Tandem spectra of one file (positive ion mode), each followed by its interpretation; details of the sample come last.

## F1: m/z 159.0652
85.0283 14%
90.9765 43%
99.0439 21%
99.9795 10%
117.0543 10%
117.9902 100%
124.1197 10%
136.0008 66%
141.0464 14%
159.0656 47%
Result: Ion formula C7H11O4+; adduct and structure open. A better scan would help confirm this. Retention time: 0.9 min.

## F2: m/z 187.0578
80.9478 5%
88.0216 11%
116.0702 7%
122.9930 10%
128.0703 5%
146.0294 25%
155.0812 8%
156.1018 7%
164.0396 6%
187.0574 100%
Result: Best ion formula, uncertain: C6H12NaO5+. A better scan would help confirm this. Retention time: 0.9 min.

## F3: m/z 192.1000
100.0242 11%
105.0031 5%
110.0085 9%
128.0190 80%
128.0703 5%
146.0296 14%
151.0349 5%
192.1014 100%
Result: Best ion formula, uncertain: C11H14NO2+. Retention time: 0.9 min.

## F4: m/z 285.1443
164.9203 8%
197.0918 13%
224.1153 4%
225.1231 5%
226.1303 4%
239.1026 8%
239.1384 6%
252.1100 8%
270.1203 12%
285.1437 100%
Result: [M+H]+ of C13H20N2O5, probably Palythene, CC=CNC1=C(OC)C(=NCC(=O)O)CC(O)(CO)C1. Likely class: Carboxylic acids and derivatives. Retention time: 0.9 min.
Peaks: 197.0918: C9H13N2O3+ (C4H8O2 lost); 224.1153: C11H16N2O3+•; 225.1231: C11H17N2O3+ (*N=C1CC(O)(CO)CC(NC=CC)=C1OC); 226.1303: C11H18N2O3+•; 239.1026: C11H15N2O4+ (C2H6O lost); 239.1384: C12H19N2O3+ (CH2O2 lost); 252.1100: C12H16N2O4+•; 270.1203: C12H18N2O5+•; 285.1437: C13H21N2O5+ precursor
Possible structures for C13H20N2O5 [M+H]+ (probability): Palythene, CC=CNC1=C(OC)C(=NCC(=O)O)CC(O)(CO)C1: 0.74; not listed: 0.26

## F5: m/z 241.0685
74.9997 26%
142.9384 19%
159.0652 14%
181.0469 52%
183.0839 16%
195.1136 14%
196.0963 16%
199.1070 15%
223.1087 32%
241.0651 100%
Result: Losses from the precursor: C2H4O2 to 181.0469. Low-mass fragments fit 159.0652 C7H11O4+. Retention time: 0.9 min.

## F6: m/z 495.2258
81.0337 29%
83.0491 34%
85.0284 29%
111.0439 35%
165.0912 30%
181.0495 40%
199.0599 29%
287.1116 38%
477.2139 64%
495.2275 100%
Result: Losses from the precursor: H2O to 477.2139. Ranked ion formulas (unconfirmed): C22H39O10S+ (score 0.86, explains 100%). Under C22H39O10S+: main product ions: 477.2139 C22H37O9S+, 287.1116 C13H19O7+, 199.0599 C9H11O5+, 181.0495 C9H9O4+, 165.0912 C10H13O2+, 111.0439 C6H7O2+, 85.0284 C4H5O2+, 83.0491 C5H7O+, 81.0337 C5H5O+. Retention time: 0.9 min.

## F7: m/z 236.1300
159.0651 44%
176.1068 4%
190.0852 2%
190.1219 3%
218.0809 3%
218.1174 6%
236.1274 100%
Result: Likely formula C13H17NO3 ([M+H]+, ion C13H18NO3+). Retention time: 0.9 min.

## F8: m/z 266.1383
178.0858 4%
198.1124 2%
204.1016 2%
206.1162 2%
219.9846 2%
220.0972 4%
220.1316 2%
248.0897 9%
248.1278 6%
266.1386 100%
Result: Ion formula C14H20NO4+; adduct and structure open. Retention time: 0.9 min.
Peaks: 178.0858: C10H12NO2+ (C4H8O2 lost); 198.1124: C10H16NO3+ (C4H4O lost); 204.1016: C12H14NO2+ (C2H6O2 lost); 220.0972: C12H14NO3+ (C2H6O lost); 248.1278: C14H18NO3+ (H2O lost); 266.1386: C14H20NO4+ precursor
